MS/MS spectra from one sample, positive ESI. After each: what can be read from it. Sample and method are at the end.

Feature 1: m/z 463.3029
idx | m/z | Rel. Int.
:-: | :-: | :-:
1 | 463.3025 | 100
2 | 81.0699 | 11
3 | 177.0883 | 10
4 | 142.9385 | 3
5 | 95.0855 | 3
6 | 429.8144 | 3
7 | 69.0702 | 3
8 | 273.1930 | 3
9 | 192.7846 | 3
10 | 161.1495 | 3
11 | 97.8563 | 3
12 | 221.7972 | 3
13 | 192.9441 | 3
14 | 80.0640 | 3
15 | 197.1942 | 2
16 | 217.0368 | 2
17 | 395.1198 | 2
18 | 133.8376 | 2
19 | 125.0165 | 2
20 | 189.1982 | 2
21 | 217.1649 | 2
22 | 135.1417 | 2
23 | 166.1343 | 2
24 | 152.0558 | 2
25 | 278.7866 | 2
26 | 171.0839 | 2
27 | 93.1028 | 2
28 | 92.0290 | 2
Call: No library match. No formula scored well. By mass alone: 95.0855 C7H11+, 81.0699 C6H9+, 69.0702 C5H9+. Eluted at 585 s.

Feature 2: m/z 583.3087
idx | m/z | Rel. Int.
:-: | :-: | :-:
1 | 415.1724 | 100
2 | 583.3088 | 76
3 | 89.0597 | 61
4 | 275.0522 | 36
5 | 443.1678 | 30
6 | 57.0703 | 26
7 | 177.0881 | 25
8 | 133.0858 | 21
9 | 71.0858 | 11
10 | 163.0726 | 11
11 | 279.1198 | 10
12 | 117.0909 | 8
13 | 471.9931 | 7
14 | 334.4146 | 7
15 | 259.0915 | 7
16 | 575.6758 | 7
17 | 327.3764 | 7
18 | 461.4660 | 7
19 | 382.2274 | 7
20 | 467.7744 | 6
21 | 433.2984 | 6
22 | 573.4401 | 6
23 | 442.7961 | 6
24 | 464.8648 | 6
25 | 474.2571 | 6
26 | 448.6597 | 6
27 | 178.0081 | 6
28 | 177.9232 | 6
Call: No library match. No formula scored well. By mass alone: 89.0597 C4H9O2+, 71.0858 C5H11+, 57.0703 C4H9+. Possible markers: 89.0597 (polyethylene glycol unit). Eluted at 586 s.

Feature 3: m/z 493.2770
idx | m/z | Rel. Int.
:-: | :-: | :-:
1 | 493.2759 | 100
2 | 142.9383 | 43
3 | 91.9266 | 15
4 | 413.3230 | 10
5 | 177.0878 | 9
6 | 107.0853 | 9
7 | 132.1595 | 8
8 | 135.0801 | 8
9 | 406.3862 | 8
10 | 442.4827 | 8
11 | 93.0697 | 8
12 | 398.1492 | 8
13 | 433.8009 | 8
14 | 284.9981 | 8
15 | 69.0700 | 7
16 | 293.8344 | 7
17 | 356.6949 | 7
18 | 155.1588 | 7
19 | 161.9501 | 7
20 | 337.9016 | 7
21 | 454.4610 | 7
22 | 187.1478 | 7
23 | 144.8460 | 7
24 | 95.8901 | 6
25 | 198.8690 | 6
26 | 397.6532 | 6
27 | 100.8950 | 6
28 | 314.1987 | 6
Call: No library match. No formula scored well. By mass alone: 107.0853 C8H11+, 93.0697 C7H9+, 69.0700 C5H9+. Eluted at 594 s.

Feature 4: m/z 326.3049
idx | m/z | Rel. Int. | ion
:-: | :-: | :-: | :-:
1 | 97.1011 | 100 | C7H13+
2 | 69.0701 | 73 | C5H9+
3 | 95.0854 | 53 | C7H11+
4 | 83.0855 | 50 | C6H11+
5 | 81.0700 | 46 | C6H9+
6 | 111.1167 | 21 | C8H15+
7 | 133.1010 | 18 | C10H13+
8 | 147.1166 | 18 | C11H15+
9 | 85.1012 | 18 | C6H13+
10 | 57.0703 | 17 | C4H9+
11 | 67.0544 | 16 | C5H7+
12 | 55.0547 | 16 | C4H7+
13 | 193.8967 | 14 | 
14 | 291.2675 | 14 | C20H35O+
15 | 250.2336 | 13 | 
16 | 307.0970 | 13 | 
17 | 301.0545 | 13 | 
18 | 121.1010 | 13 | C9H13+
19 | 218.8240 | 13 | 
20 | 293.8039 | 12 | 
21 | 251.0590 | 12 | 
22 | 295.1855 | 12 | 
23 | 259.8722 | 12 | 
24 | 252.9099 | 12 | 
25 | 137.0958 | 12 | C9H13O+
26 | 108.0986 | 11 | 
27 | 127.1201 | 11 | 
28 | 54.0252 | 11 | 
Call: Likely formula C20H36O2 ([M+NH4]+, ion C20H40NO2+). Eluted at 599 s.

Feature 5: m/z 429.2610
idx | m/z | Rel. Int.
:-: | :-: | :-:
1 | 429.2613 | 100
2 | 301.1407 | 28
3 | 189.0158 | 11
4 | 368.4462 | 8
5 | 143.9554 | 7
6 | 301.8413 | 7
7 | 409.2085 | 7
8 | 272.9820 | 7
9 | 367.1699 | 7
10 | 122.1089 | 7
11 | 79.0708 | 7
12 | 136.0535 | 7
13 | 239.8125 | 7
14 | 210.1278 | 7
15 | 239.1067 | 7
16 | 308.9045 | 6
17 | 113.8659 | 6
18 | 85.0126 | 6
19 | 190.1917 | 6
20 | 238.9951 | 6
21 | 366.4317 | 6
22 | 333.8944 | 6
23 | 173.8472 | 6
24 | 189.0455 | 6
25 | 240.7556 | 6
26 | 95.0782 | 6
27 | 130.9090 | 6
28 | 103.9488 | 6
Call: Tentative composition C24H38NaO5+. Eluted at 606 s.

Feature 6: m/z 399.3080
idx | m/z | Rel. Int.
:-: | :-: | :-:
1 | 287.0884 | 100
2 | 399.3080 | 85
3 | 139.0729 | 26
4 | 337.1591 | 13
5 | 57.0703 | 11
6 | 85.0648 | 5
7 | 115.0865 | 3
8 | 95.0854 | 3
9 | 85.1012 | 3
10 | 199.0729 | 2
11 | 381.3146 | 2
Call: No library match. No formula scored well. By mass alone: 85.0648 C5H9O+, 57.0703 C4H9+. Eluted at 608 s.

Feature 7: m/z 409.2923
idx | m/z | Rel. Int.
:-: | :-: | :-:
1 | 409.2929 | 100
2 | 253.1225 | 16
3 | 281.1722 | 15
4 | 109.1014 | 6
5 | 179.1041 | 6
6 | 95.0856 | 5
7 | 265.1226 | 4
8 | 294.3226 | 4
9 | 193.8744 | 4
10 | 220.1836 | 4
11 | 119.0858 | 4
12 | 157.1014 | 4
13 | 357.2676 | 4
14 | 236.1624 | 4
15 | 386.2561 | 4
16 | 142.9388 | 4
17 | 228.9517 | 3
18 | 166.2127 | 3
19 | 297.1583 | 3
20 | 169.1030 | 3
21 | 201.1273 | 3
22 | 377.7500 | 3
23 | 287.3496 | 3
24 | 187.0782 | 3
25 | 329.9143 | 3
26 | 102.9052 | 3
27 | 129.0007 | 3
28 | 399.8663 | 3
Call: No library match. No formula scored well. By mass alone: 157.1014 C12H13+, 119.0858 C9H11+, 109.1014 C8H13+, 95.0856 C7H11+. Eluted at 616 s.

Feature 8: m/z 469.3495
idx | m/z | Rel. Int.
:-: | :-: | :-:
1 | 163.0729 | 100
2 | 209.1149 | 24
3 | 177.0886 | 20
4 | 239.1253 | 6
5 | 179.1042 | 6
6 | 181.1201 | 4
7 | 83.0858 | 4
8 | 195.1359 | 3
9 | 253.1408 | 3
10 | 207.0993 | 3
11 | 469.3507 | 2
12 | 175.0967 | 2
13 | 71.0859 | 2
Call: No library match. Formula candidates: C25H50NaO6+ 0.13. Eluted at 626 s.

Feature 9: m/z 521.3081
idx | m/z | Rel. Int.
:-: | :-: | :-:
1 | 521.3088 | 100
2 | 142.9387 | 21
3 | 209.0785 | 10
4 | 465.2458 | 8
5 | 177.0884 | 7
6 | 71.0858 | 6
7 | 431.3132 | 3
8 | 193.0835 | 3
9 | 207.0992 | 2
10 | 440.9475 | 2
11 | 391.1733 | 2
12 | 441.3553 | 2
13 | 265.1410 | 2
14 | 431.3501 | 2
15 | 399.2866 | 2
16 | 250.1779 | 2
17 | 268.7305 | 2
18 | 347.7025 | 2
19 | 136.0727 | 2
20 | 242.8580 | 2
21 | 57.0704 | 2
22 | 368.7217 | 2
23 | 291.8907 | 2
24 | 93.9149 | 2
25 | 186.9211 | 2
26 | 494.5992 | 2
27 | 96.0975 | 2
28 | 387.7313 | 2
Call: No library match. No formula scored well. Losses from the precursor: C4H8 to 465.2458. By mass alone: 71.0858 C5H11+, 57.0704 C4H9+. Eluted at 629 s.

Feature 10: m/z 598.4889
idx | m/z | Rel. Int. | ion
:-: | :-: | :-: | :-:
1 | 89.0598 | 100 | 
2 | 133.0859 | 37 | 
3 | 71.0859 | 30 | C5H11+
4 | 85.1014 | 20 | C6H13+
5 | 57.0704 | 19 | C4H9+
6 | 101.0598 | 14 | C5H9O2+
7 | 73.0287 | 7 | C3H5O2+
8 | 142.9386 | 6 | 
9 | 97.1013 | 6 | C7H13+
10 | 73.0651 | 6 | C4H9O+
11 | 117.0911 | 5 | C6H13O2+
12 | 130.0863 | 4 | 
13 | 361.1864 | 4 | 
14 | 177.0885 | 4 | 
15 | 88.8946 | 4 | 
16 | 581.0496 | 4 | 
17 | 473.1311 | 4 | 
18 | 548.0596 | 4 | 
19 | 402.7676 | 4 | 
20 | 245.0414 | 4 | 
21 | 91.9276 | 4 | 
22 | 375.0468 | 4 | 
23 | 515.2640 | 4 | 
24 | 228.9685 | 4 | 
25 | 281.2237 | 4 | 
26 | 133.8907 | 3 | 
27 | 154.0007 | 3 | 
28 | 585.9944 | 3 | 
Call: Tentatively CCCCCCCCCCCCCCCOCCOCCOCCOCCOCCOCCOCCOCCO or a related isomer (C31H64O9, [M+NH4]+). Class: Organooxygen compounds. Eluted at 630 s.
Ranked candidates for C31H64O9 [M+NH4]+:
  CCCCCCCCCCCCCCCOCCOCCOCCOCCOCCOCCOCCOCCO: 60%
  something else: 40%

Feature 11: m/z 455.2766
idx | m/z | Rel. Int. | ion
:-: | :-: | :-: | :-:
1 | 455.2777 | 100 | C26H40NaO5+ precursor
2 | 315.1566 | 51 | C17H24NaO4+
3 | 141.1277 | 12 | C9H17O+
4 | 171.0056 | 8 | 
5 | 189.0162 | 8 | C8H6NaO4+
6 | 57.0705 | 6 | C4H9+
7 | 142.9389 | 6 | 
8 | 329.1362 | 6 | C17H22NaO5+
9 | 172.1158 | 4 | 
10 | 181.1202 | 4 | C9H18NaO2+
11 | 156.1387 | 2 | 
12 | 329.1727 | 2 | 
13 | 414.2167 | 2 | 
14 | 85.0650 | 2 | 
15 | 392.2862 | 2 | 
16 | 116.0531 | 1 | 
Call: Likely formula C26H40O5 ([M+Na]+, ion C26H40NaO5+). Class: Benzene and substituted derivatives. Eluted at 631 s.

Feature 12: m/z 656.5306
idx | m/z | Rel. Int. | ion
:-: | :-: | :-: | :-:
1 | 89.0599 | 100 | 
2 | 133.0862 | 49 | 
3 | 71.0860 | 29 | C5H11+
4 | 57.0705 | 25 | C4H9+
5 | 73.0288 | 15 | C3H5O2+
6 | 73.0652 | 9 | C4H9O+
7 | 85.1014 | 8 | C6H13+
8 | 177.1125 | 7 | 
9 | 87.0443 | 6 | C4H7O2+
10 | 83.0858 | 5 | C6H11+
11 | 335.8804 | 4 | 
12 | 97.1014 | 4 | C7H13+
13 | 69.0703 | 4 | C5H9+
14 | 432.0930 | 4 | 
15 | 484.6516 | 4 | 
16 | 99.1170 | 4 | C7H15+
17 | 239.1400 | 4 | 
18 | 130.8732 | 4 | 
19 | 206.9881 | 4 | 
20 | 199.0518 | 4 | 
21 | 248.1077 | 4 | 
22 | 232.1423 | 4 | 
23 | 111.1169 | 4 | 
24 | 221.1427 | 4 | 
25 | 89.9744 | 4 | 
26 | 97.9164 | 4 | 
27 | 117.0913 | 4 | 
28 | 141.1382 | 4 | 
Call: Tentatively CCCCCCCCCCCCCCCCOCCOCCOCCOCCOCCOCCOCCOCCOCCO or a related isomer (C34H70O10, [M+NH4]+). Class: Organooxygen compounds. Eluted at 639 s.
Ranked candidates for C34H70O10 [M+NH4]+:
  CCCCCCCCCCCCCCCCOCCOCCOCCOCCOCCOCCOCCOCCOCCO: 69%
  something else: 31%

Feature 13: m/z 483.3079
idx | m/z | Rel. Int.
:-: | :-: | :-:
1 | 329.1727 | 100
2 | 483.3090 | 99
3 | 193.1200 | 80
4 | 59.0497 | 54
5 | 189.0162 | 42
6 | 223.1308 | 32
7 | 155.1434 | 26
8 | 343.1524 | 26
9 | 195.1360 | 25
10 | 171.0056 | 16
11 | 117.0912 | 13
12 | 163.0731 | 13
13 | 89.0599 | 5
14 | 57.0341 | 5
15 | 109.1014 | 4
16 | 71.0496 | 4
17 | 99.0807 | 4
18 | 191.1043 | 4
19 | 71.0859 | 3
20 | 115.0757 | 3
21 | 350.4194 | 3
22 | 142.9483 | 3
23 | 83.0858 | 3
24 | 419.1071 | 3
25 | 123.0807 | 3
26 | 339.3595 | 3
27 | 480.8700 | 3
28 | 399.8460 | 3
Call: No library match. Formula candidates: C28H44NaO5+ 0.10. By mass alone: 155.1434 C10H19O+, 117.0912 C6H13O2+, 89.0599 C4H9O2+, 59.0497 C3H7O+, 57.0341 C3H5O+. Eluted at 639 s.

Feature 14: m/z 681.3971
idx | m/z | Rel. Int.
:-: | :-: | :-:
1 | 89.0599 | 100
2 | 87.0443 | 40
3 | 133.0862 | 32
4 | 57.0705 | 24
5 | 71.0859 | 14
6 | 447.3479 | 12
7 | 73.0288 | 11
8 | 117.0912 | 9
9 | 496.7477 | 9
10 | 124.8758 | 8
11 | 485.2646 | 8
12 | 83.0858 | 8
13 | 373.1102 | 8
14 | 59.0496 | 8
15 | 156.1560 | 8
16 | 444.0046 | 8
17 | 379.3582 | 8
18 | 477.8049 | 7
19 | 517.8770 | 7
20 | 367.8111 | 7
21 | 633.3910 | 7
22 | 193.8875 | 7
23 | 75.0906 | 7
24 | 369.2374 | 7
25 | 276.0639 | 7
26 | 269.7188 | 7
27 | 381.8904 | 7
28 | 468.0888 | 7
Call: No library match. No formula scored well. By mass alone: 133.0862 C6H13O3+, 117.0912 C6H13O2+, 89.0599 C4H9O2+, 87.0443 C4H7O2+, 83.0858 C6H11+, 73.0288 C3H5O2+, 71.0859 C5H11+, 59.0496 C3H7O+, 57.0705 C4H9+. Possible markers: 133.0862 (polyethylene glycol unit), 89.0599 (polyethylene glycol unit). Eluted at 647 s.

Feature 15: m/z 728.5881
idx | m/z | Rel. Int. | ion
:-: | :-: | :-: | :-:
1 | 89.0598 | 100 | 
2 | 133.0861 | 66 | 
3 | 57.0704 | 21 | C4H9+
4 | 71.0859 | 12 | C5H11+
5 | 177.1123 | 11 | 
6 | 117.0911 | 10 | C6H13O2+
7 | 83.0858 | 9 | C6H11+
8 | 680.1745 | 8 | 
9 | 85.1014 | 7 | C6H13+
10 | 495.4483 | 7 | 
11 | 496.8164 | 6 | 
12 | 424.0507 | 6 | 
13 | 105.9000 | 6 | 
14 | 87.0442 | 6 | C4H7O2+
15 | 479.5648 | 6 | 
16 | 357.9093 | 6 | 
17 | 255.8497 | 6 | 
18 | 531.5607 | 6 | 
19 | 418.5150 | 6 | 
20 | 270.2690 | 6 | 
21 | 91.9278 | 6 | 
22 | 113.1327 | 6 | C8H17+
23 | 267.1511 | 6 | 
24 | 496.4150 | 6 | 
25 | 452.0683 | 6 | 
26 | 290.8422 | 6 | 
27 | 725.9106 | 6 | 
28 | 306.2669 | 6 | 
Call: Likely formula C38H78O11 ([M+NH4]+, ion C38H82NO11+). Eluted at 657 s.
Ranked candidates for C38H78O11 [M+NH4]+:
  CCCCCCCCCCCCCCCCCCOCCOCCOCCOCCOCCOCCOCCOCCOCCOCCO: 38%
  CCCCCCCCCCOCCOCCOCCOCCOCCOCCOCCOCCOCCOCCOCCCCCCCC: 12%
  something else: 50%

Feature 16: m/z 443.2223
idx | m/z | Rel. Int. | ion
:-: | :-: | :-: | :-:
1 | 443.2228 | 100 | C16H32N6NaO7+ precursor
2 | 381.1860 | 41 | C14H26N6NaO5+
3 | 413.2122 | 38 | C15H30N6NaO6+
4 | 177.0884 | 24 | 
5 | 207.0992 | 20 | 
6 | 383.2016 | 14 | C14H28N6NaO5+
7 | 351.1758 | 6 | 
8 | 294.1170 | 3 | C10H17N5NaO4+
9 | 349.1599 | 2 | 
10 | 337.1590 | 2 | C12H22N6NaO4+
11 | 183.1589 | 2 | C7H20N4Na+
12 | 429.6628 | 2 | 
13 | 83.0493 | 2 | C5H7O+
14 | 311.1034 | 2 | 
15 | 337.4135 | 2 | 
16 | 89.0597 | 2 | C4H9O2+
17 | 189.0204 | 2 | 
18 | 112.1346 | 2 | 
19 | 227.0514 | 2 | 
20 | 304.8679 | 2 | 
21 | 229.1539 | 2 | 
22 | 96.0576 | 2 | 
23 | 228.1693 | 2 | 
24 | 65.9528 | 2 | 
25 | 271.1922 | 2 | 
26 | 130.8613 | 2 | 
Call: Tentatively COCOCN(COC)c1nc(N(COC)COC)nc(N(COC)COC)n1 or a related isomer (C16H32N6O7, [M+Na]+). Eluted at 758 s.
Ranked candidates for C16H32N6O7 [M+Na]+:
  COCOCN(COC)c1nc(N(COC)COC)nc(N(COC)COC)n1: 27%
  COCN(COC)c1nc(N(COC)COC)nc(N(COC)COCCO)n1 (in silico): 12%
  something else: 61%

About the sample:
Sample origin: Methylobacter tundripaludum
Mass spectrometer: Q-Exactive
Preparation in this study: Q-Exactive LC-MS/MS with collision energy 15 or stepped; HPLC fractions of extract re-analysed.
Treatment: 15N-labelled nitrogen source
Genotype: wild type
Dataset: Methylobacter Natural Product Discovery
Accession: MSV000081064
